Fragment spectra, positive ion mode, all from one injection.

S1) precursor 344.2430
• 81.070 (17%) = C6H9+
• 95.049 (20%) = C6H7O+
• 95.085 (18%) = C7H11+
• 102.091 (100%) = C5H12NO+
• 109.101 (34%) = C8H13+
• 119.085 (7%) = C9H11+
• 121.101 (10%) = C9H13+
• 123.044 (22%) = C7H7O2+
• 123.117 (24%) = C9H15+
• 130.086 (6%) = C6H12NO2+
• 145.101 (6%) = C11H13+
• 155.071 (7%) = C8H11O3+
• 189.163 (6%) = C14H21+
• 204.123 (6%) = C9H18NO4+
• 244.154 (37%) = C12H22NO4+
• 258.066 (14%)
• 280.048 (6%)
• 344.243 (74%) = precursor
What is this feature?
Best ion formula, uncertain: C18H34NO5+. tR 4.6 min.

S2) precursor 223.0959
• 111.044 (38%) = C6H7O2+
• 113.963 (58%)
• 119.049 (20%) = C8H7O+
• 131.974 (28%)
• 135.044 (21%) = C8H7O2+ (loss of C4H8O2)
• 141.958 (47%)
• 145.065 (20%) = C10H9O+ (loss of C2H6O3)
• 149.023 (24%) = C8H5O3+ (loss of C4H10O)
• 149.060 (72%) = C9H9O2+ (loss of C3H6O2)
• 159.969 (74%)
• 181.086 (82%) = C10H13O3+ (loss of C2H2O)
• 181.122 (100%)
• 182.985 (27%)
• 183.101 (44%)
• 187.075 (24%) = C12H11O2+ (loss of 2 H2O)
• 200.972 (19%)
• 205.086 (97%) = C12H13O3+ (loss of H2O)
• 223.096 (98%) = precursor
What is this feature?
Likely formula C12H14O4 ([M+H]+, ion C12H15O4+). tR 4.6 min.

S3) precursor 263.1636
• 67.054 (13%) = C5H7+
• 81.070 (35%) = C6H9+
• 91.054 (34%) = C7H7+
• 95.049 (12%) = C6H7O+
• 95.085 (24%) = C7H11+
• 105.070 (31%) = C8H9+
• 109.101 (19%) = C8H13+
• 117.070 (20%) = C9H9+
• 121.101 (12%) = C9H13+
• 133.101 (14%) = C10H13+
• 147.117 (26%) = C11H15+
• 151.075 (19%) = C9H11O2+
• 203.106 (14%) = C13H15O2+ (loss of C3H8O)
• 217.086 (12%)
• 233.132 (42%)
• 245.154 (22%) = C16H21O2+ (loss of H2O)
• 245.226 (22%)
• 263.163 (100%) = precursor
What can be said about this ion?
Ion formula C16H23O3+; adduct and structure open. tR 4.6 min.
Chance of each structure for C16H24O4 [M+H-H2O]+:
CC1CCCC=CC2CC(O)CC2C(O)C=CC(=O)O1 (30%)
none of these (70%)

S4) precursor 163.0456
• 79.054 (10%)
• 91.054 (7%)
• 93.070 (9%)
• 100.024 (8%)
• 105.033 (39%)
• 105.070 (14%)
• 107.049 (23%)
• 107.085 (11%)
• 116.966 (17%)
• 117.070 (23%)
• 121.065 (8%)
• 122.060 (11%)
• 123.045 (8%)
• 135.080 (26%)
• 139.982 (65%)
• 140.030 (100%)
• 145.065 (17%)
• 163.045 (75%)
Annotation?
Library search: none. No formula scored well. Fragments with one fitting formula: 117.070 C9H9+, 91.054 C7H7+. tR 4.6 min.

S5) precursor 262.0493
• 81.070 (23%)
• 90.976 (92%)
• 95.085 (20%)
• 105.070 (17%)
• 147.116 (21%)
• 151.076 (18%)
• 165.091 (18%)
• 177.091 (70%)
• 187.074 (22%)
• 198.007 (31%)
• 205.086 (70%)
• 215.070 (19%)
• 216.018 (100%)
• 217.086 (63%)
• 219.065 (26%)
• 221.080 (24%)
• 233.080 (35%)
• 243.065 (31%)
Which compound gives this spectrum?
Reads as calcium adduct ion (CaC7H15N4O2Cl+). tR 4.7 min.

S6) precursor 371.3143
• 55.055 (4%)
• 57.070 (12%) = C4H9+
• 71.085 (15%) = C5H11+
• 83.049 (2%)
• 97.101 (8%) = C7H13+
• 101.060 (23%) = C5H9O2+
• 111.044 (24%) = C6H7O2+
• 123.080 (4%) = C8H11O+
• 129.054 (45%) = C6H9O3+
• 147.065 (53%) = C6H11O4+
• 165.127 (2%)
• 242.076 (4%)
• 280.059 (4%)
• 298.070 (100%)
• 299.074 (13%)
• 300.180 (2%)
• 326.101 (14%)
What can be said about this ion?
[M+H]+ of C22H42O4, probably Di(2-ethylhexyl) adipate, CCCCC(CC)COC(=O)CCCCC(=O)OCC(CC)CCCC. tR 4.6 min.
Chance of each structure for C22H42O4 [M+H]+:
Di(2-ethylhexyl) adipate, CCCCC(CC)COC(=O)CCCCC(=O)OCC(CC)CCCC (83%)
none of these (17%)

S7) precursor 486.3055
• 56.058 (6%)
• 101.023 (33%) = C4H5O3+
• 102.091 (12%) = C5H12NO+
• 123.117 (25%) = C9H15+
• 139.996 (5%)
• 145.049 (9%) = C6H9O4+
• 161.081 (5%) = C7H13O4+
• 244.154 (100%) = C12H22NO4+
• 245.158 (8%)
• 292.225 (5%)
• 365.901 (5%)
• 486.304 (22%) = precursor
Which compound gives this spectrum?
Best ion formula, uncertain: C25H44NO8+. This scan alone may not settle the call. tR 4.7 min.

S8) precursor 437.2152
• 71.086 (2%) = C5H11+
• 89.060 (1%)
• 114.138 (1%)
• 149.023 (7%) = C8H5O3+
• 211.083 (4%)
• 272.081 (2%)
• 290.349 (1%)
• 401.194 (12%)
• 409.220 (2%) = C21H30N4NaO3+ (loss of CO)
• 419.206 (5%)
• 437.215 (100%) = precursor
Best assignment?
[M+Na]+ of C22H30N4O4; probably Tentoxin, CC(C)CC1NC(=O)C(C)N(C)C(=O)CNC(=O)C(=Cc2ccccc2)N(C)C1=O or a near isomer. This scan alone may not settle the call. tR 4.6 min.
Chance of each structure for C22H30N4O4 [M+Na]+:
Tentoxin, CC(C)CC1NC(=O)C(C)N(C)C(=O)CNC(=O)C(=Cc2ccccc2)N(C)C1=O (75%)
none of these (25%)

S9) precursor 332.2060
• 81.070 (45%) = C6H9+
• 95.049 (50%) = C6H7O+
• 95.085 (42%) = C7H11+
• 107.085 (21%) = C8H11+
• 109.101 (54%) = C8H13+
• 113.060 (60%) = C6H9O2+
• 121.101 (22%) = C9H13+
• 135.117 (21%) = C10H15+
• 143.085 (15%) = C11H11+
• 163.148 (24%) = C12H19+
• 188.055 (15%) = C7H10NO5+
• 268.047 (53%)
• 286.059 (83%)
• 287.057 (20%)
• 291.064 (100%)
• 309.073 (21%)
• 313.215 (24%)
• 314.048 (55%)
What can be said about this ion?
Likely formula C16H26O6 ([M+NH4]+, ion C16H30NO6+). This scan alone may not settle the call. tR 4.6 min.

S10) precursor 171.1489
• 72.044 (35%) = C3H6NO+ (loss of C6H13N)
• 83.085 (10%) = C6H11+ (loss of C3H8N2O)
• 84.044 (5%) = C4H6NO+ (loss of C5H13N)
• 89.071 (62%) = C3H9N2O+ (loss of C6H10)
• 97.007 (7%)
• 100.112 (13%) = C6H14N+ (loss of C3H5NO)
• 107.950 (4%)
• 109.101 (5%) = C8H13+ (loss of CH6N2O)
• 111.044 (4%)
• 120.023 (5%)
• 125.961 (7%)
• 130.008 (7%)
• 130.050 (6%)
• 130.966 (12%)
• 148.018 (16%)
• 148.977 (35%)
• 153.091 (4%)
• 171.149 (100%) = precursor
What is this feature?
Tentatively 3-Cyclohexyl-1,1-dimethylurea, CN(C)C(=O)NC1CCCCC1 or a related isomer (C9H18N2O, [M+H]+). tR 4.6 min.
Chance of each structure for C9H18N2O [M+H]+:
3-Cyclohexyl-1,1-dimethylurea, CN(C)C(=O)NC1CCCCC1 (48%)
none of these (52%)

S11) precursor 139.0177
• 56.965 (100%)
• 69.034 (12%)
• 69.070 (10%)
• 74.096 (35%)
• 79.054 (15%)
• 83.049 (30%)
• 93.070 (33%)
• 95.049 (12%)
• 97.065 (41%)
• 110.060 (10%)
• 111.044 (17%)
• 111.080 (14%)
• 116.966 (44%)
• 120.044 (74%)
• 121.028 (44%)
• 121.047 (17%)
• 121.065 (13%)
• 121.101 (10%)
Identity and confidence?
Reads as calcium adduct ion (CaC4H7N2O+). This scan alone may not settle the call. tR 4.6 min.

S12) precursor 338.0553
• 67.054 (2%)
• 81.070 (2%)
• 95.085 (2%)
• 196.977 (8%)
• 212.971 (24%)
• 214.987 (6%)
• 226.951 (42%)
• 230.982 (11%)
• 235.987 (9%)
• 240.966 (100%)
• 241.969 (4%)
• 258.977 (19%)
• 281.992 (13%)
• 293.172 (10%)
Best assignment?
Reads as inorganic or metal-containing ion. tR 4.6 min.

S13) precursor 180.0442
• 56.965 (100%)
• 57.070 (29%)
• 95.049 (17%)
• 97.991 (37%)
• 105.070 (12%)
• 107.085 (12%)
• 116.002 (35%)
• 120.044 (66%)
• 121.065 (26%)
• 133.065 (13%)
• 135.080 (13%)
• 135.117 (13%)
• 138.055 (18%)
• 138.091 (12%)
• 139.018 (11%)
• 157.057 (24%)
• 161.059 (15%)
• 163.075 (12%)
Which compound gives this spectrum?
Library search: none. No formula scored well. Fragments with one fitting formula: 105.070 C8H9+, 57.070 C4H9+. tR 4.7 min.

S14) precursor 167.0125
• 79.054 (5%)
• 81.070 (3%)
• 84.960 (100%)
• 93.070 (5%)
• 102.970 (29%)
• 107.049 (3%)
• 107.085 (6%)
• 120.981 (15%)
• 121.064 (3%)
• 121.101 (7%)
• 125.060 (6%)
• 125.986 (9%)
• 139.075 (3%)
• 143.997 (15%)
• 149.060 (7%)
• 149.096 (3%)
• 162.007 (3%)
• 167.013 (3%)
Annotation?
Reads as inorganic or metal-containing ion. tR 4.5 min.

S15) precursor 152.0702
• 79.054 (10%) = C6H7+ (loss of C2H3NO2)
• 81.070 (6%) = C6H9+ (loss of C2HNO2)
• 83.049 (8%) = C5H7O+ (loss of C3H3NO)
• 87.004 (7%)
• 88.004 (10%)
• 88.023 (27%)
• 93.070 (8%) = C7H9+ (loss of CHNO2)
• 95.049 (6%) = C6H7O+ (loss of C2H3NO)
• 97.009 (7%)
• 97.028 (14%) = C5H5O2+ (loss of C3H5N)
• 107.049 (7%) = C7H7O+ (loss of CH3NO)
• 107.085 (11%)
• 110.060 (100%) = C6H8NO+ (loss of C2H2O)
• 111.020 (11%)
• 111.044 (10%) = C6H7O2+ (loss of C2H3N)
• 111.080 (13%)
• 135.080 (11%)
• 152.070 (21%) = precursor
Which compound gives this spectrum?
Likely formula C8H9NO2 ([M+H]+, ion C8H10NO2+). tR 4.7 min.
Chance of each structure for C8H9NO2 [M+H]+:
Acetaminophen, CC(=O)Nc1ccc(O)cc1 (20%)
3-Acetamidophenol, CC(=O)Nc1cccc(O)c1 (7%)
none of these (73%)

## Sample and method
Instrument: Q Exactive
Run type: blank
Method: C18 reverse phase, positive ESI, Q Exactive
Project: Chemical and Genetic Fungal Diversity
